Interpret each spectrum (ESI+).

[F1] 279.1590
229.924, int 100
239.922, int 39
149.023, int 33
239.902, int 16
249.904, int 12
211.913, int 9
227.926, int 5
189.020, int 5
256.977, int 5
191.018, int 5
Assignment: Tentative composition C16H23O4+. Some main peaks are unassigned, so the spectrum may be mixed. Elutes at 2.9 min.

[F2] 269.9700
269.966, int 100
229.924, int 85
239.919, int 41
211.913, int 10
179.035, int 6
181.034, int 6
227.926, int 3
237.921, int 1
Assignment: Likely inorganic or metal-containing ion. Elutes at 3.0 min.

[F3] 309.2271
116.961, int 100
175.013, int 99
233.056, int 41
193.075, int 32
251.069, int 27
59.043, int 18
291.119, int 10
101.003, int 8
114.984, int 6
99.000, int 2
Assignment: Tentative composition C15H33O6+. This scan alone may not settle the call. Some main peaks are unassigned, so the spectrum may be mixed. Elutes at 2.9 min.

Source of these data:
Mass spectrometer: LTQ Velos ETD
Run type: blank
Method: LC-MS/MS lipidomics positive mode
Dataset: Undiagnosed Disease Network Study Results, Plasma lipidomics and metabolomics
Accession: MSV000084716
